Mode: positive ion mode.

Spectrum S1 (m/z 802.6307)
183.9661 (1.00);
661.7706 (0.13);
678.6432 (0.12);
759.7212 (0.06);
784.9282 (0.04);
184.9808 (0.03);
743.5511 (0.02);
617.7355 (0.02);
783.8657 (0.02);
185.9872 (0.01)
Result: Tentative composition C45H89NO8P+. Some main peaks are unassigned, so the spectrum may be mixed. Retention 3882 s.

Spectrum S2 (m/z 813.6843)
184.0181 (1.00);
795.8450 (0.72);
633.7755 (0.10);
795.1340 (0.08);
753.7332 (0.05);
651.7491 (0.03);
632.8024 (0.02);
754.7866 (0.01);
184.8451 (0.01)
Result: Tentative composition C47H94N2O6P+. This scan alone may not settle the call. Retention 3823 s.

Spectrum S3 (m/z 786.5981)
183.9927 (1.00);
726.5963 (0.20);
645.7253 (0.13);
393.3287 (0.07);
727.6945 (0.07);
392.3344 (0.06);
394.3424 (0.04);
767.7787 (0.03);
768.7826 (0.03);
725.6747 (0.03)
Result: Tentative composition C44H85NO8P+. This scan alone may not settle the call. Retention 3889 s.
Assigned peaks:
- 394.3424: C21H49NO3P+
- 183.9927: C7H5O4P+•

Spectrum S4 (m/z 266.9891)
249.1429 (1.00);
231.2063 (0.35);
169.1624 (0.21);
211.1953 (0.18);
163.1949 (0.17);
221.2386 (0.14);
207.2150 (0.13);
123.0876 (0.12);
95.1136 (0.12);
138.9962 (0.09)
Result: Reads as inorganic or metal-containing ion. This scan alone may not settle the call. Retention 3811 s.

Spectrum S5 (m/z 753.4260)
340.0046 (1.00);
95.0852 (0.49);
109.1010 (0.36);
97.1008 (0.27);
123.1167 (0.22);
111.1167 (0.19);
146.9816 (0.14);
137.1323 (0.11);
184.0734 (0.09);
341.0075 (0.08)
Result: Low-mass fragments fit 137.1323 C10H17+, 123.1167 C9H15+, 111.1167 C8H15+, 109.1010 C8H13+, 97.1008 C7H13+, 95.0852 C7H11+. No confident formula. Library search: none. Retention 3865 s.

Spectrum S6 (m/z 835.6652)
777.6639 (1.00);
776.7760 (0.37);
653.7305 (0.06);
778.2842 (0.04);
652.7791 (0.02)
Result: Lipid SM 42:2;O2 (C47H93N2O6P, [M+Na]+); chains and positions are not fixed. This scan alone may not settle the call. Retention 3865 s.
Assigned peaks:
- 777.6639: C47H90N2O4P+

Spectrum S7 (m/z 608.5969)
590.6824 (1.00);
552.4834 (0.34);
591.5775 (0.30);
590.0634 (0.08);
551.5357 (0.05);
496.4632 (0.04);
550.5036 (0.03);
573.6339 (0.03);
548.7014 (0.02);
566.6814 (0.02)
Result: Tentative composition C39H78NO3+. Some main peaks are unassigned, so the spectrum may be mixed. Retention 3801 s.

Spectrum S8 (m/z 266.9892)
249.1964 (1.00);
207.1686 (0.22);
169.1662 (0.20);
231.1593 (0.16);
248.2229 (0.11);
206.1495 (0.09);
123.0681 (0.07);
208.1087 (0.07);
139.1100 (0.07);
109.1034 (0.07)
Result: Reads as inorganic or metal-containing ion. This scan alone may not settle the call. Retention 3892 s.

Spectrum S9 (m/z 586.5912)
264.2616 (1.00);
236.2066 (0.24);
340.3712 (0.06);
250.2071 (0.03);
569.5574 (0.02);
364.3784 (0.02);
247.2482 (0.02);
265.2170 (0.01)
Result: Tentative composition C40H76NO+. This scan alone may not settle the call. Some main peaks are unassigned, so the spectrum may be mixed. Retention 3858 s.

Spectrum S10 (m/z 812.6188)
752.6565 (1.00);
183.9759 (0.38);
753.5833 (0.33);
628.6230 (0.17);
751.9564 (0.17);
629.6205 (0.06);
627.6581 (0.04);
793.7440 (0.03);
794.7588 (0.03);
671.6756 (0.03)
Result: Tentative composition C46H87NO8P+. Some main peaks are unassigned, so the spectrum may be mixed. Retention 3760 s.

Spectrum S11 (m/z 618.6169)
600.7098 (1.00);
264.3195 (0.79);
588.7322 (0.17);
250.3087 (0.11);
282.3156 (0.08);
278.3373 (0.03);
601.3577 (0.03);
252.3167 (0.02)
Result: Composition C41H80NO2+; not identified further. This scan alone may not settle the call. Some main peaks are unassigned, so the spectrum may be mixed. Retention 3903 s.

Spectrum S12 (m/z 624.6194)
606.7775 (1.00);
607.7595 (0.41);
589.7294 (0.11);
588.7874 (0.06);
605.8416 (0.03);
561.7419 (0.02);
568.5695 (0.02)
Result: Reads as inorganic or metal-containing ion. Retention 3863 s.

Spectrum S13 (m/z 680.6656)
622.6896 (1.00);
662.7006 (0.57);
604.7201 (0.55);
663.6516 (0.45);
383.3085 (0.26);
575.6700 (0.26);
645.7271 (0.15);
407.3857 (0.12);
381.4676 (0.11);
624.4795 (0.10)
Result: Reads as inorganic or metal-containing ion. Retention 3849 s.

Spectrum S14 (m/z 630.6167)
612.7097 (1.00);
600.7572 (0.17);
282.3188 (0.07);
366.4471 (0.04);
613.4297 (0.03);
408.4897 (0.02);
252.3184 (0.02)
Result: Composition C42H80NO2+; not identified further. This scan alone may not settle the call. Some main peaks are unassigned, so the spectrum may be mixed. Retention 3841 s.

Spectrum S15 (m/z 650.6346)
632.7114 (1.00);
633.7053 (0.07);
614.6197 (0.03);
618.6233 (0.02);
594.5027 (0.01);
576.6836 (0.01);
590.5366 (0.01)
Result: Reads as inorganic or metal-containing ion. Retention 3850 s.

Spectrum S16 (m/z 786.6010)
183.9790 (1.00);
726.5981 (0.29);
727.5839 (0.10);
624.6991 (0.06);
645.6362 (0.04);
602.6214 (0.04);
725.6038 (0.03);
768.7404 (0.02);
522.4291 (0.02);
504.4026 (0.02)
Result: Tentative composition C44H85NO8P+. Retention 3758 s.

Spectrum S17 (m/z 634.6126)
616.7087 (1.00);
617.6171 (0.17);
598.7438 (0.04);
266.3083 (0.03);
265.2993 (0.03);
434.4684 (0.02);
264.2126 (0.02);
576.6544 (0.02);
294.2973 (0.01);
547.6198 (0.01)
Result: Composition C41H80NO3+; not identified further. This scan alone may not settle the call. Some main peaks are unassigned, so the spectrum may be mixed. Retention 3791 s.

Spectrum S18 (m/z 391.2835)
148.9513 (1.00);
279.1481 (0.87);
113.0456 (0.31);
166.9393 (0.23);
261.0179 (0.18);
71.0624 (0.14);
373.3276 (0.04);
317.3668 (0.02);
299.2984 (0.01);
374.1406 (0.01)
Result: Tentative composition C24H39O4+. This scan alone may not settle the call. Some main peaks are unassigned, so the spectrum may be mixed. Retention 3793 s.

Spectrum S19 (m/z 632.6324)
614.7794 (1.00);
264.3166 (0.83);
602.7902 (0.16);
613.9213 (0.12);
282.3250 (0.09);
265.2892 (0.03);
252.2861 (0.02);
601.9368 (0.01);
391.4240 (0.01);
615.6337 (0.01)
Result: Composition C42H82NO2+; not identified further. This scan alone may not settle the call. Some main peaks are unassigned, so the spectrum may be mixed. Retention 3827 s.

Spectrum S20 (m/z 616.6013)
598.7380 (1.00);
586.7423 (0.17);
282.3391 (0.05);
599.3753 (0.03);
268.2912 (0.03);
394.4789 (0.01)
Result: Composition C41H78NO2+; not identified further. This scan alone may not settle the call. Some main peaks are unassigned, so the spectrum may be mixed. Retention 3790 s.

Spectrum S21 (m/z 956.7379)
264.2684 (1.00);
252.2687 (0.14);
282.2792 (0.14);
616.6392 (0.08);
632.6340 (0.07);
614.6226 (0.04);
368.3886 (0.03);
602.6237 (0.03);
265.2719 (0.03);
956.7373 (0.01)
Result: Tentatively the lipid Hex2Cer 42:1;O2 (C54H103NO13, [M+H-H2O]+). Retention 3769 s.
Assigned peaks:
- 956.7373: C54H102NO12+ (precursor)
- 632.6340: C42H82NO2+
- 616.6392: C42H82NO+
- 614.6226: C42H80NO+
- 282.2792: C18H36NO+
- 264.2684: C18H34N+
- 252.2687: C17H34N+

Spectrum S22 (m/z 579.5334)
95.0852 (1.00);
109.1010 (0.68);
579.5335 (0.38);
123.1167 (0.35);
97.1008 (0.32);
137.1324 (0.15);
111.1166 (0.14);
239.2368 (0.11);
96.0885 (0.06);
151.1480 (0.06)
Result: Tentative composition C37H71O4+. Retention 3819 s.
Assigned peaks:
- 579.5335: C37H71O4+ (precursor)
- 239.2368: C16H31O+
- 151.1480: C11H19+
- 137.1324: C10H17+
- 123.1167: C9H15+
- 111.1166: C8H15+
- 109.1010: C8H13+
- 97.1008: C7H13+
- 95.0852: C7H11+

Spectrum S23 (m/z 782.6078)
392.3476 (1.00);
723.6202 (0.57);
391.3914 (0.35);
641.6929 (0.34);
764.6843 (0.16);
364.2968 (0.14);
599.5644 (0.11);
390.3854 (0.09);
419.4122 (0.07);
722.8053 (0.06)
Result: Tentative composition C45H85NO7P+. This scan alone may not settle the call. Retention 3783 s.

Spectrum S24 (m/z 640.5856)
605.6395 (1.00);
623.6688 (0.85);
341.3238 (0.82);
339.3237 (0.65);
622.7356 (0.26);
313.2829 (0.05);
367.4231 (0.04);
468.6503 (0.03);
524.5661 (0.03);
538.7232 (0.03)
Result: Composition C39H78NO5+; not identified further. Some main peaks are unassigned, so the spectrum may be mixed. Retention 3833 s.

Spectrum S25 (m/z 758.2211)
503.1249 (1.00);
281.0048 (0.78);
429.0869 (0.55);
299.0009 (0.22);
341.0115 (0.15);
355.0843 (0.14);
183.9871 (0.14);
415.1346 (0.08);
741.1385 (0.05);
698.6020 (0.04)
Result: Reads as siloxane background ion. This scan alone may not settle the call. Retention 3825 s.

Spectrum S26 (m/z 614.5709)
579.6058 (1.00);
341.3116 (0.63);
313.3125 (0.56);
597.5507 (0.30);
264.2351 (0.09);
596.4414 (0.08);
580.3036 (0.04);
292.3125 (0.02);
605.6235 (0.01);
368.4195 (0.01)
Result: Tentative composition C37H76NO5+. Retention 3816 s.

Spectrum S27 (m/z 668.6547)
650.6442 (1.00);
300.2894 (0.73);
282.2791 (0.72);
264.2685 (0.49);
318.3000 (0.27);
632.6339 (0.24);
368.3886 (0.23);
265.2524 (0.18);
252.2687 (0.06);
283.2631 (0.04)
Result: Likely the lipid Cer 42:0;O3 (C42H85NO4, [M+H]+). Retention 3897 s.
Assigned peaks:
- 650.6442: C42H84NO3+
- 632.6339: C42H82NO2+
- 368.3886: C24H50NO+
- 318.3000: C18H40NO3+
- 300.2894: C18H38NO2+
- 282.2791: C18H36NO+
- 265.2524: C18H33O+
- 264.2685: C18H34N+
- 252.2687: C17H34N+

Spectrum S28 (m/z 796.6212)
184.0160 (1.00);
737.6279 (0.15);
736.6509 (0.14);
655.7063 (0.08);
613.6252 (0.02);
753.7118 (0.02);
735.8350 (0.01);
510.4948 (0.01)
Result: Tentative composition C46H87NO7P+. This scan alone may not settle the call. Retention 3757 s.
Assigned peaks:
- 184.0160: C7H7NO3P+

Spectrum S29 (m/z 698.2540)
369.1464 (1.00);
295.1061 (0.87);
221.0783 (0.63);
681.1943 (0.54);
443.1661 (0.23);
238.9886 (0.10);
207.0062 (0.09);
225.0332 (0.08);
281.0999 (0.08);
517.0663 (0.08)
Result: Reads as siloxane background ion. This scan alone may not settle the call. Retention 3845 s.

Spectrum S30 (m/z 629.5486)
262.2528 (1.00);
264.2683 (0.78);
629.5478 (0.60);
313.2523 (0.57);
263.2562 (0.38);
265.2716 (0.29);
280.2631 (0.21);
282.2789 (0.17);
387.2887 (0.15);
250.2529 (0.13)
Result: No confident formula. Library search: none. Retention 3741 s.

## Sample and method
Source: Homo sapiens
Mass spectrometer: LTQ Orbitrap Velos
Preparation in this study: MPLEx chloroform/methanol extraction of cells; lipid (organic) phase dried and analysed by LC-MS/MS on an LTQ Orbitrap Velos, HSS T3 column, positive mode.
Time: 48 h
Material: primary lung fibroblasts
Treatment: icMERS-CoV infection
Method: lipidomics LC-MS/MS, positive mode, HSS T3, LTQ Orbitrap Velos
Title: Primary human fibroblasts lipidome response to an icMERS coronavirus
